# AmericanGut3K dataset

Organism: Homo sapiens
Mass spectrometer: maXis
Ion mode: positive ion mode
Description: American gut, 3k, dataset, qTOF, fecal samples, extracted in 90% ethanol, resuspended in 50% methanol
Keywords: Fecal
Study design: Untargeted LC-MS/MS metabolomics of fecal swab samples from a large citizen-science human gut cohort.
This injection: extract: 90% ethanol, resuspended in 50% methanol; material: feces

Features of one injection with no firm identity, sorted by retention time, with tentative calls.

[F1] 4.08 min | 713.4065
Dominant (70-100%): 339.1941 [C22H27O3+] 357.2041 [C22H29O4+]
Minor (10-30%): 121.0635 147.0785 265.1580 [C19H21O+] 293.1886 [C21H25O+] 311.1987 [C21H27O2+] 340.1980 358.2034
Trace (0-10%): 133.0982 135.0806 [C9H11O+] 148.0234 161.0953 [C11H13O+] 171.0787 177.1223 203.1439 [C14H19O+] 225.1274 [C16H17O+] 241.1213 [C16H17O2+] 253.1575 [C18H21O+] 312.2091 321.1846 359.2111
Result: Ion formula probably C44H57O8+. Confidence 0.64.

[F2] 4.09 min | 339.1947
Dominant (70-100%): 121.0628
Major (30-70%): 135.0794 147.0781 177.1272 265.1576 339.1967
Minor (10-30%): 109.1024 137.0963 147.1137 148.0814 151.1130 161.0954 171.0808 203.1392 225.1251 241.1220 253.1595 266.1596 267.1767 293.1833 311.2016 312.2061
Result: Composition C22H27O3+; not identified further. A better scan would help confirm this.

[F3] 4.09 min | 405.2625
Dominant (70-100%): 351.2304 [C24H31O2+ (3 H2O lost)] 369.2413 [C24H33O3+ (2 H2O lost)] 387.2523 [C24H35O4+ (H2O lost)]
Major (30-70%): 305.2278
Minor (10-30%): 159.1132 169.1024 183.1178 323.2357 [C23H31O+ (CH6O4 lost)] 333.2173 352.2350 388.2547 405.2637 [C24H37O5+ (precursor)]
Trace (0-10%): 157.0981 195.1168 [C15H15+] 209.1278 210.1357 211.1468 [C16H19+] 223.1461 235.1470 259.1352 309.1816 311.2020
Result: Composition C24H37O5+; not identified further. A better scan would help confirm this. Confidence 0.96.
Ranked candidates for C24H36O5 [M+H]+: 2beta,3beta-Dihydroxy-6-oxo-5alpha-chol-7-en-24-oic acid, CC(CCC(=O)O)C1CCC2C3=CC(=O)C4CC(O)C(O)CC4(C)C3CCC21C: 0.05; 3alpha-Hydroxy-1,7-dioxo-5beta-cholan-24-oic Acid, CC(CCC(=O)O)C1CCC2C3C(=O)CC4CC(O)CC(=O)C4(C)C3CCC12C: 0.04; 3alpha,11-Dihydroxy-12-oxo-5beta-chol-9(11)-en-24-oic Acid, CC(CCC(=O)O)C1CCC2C3CCC4CC(O)CCC4(C)C3=C(O)C(=O)C12C: 0.03; other: 0.88
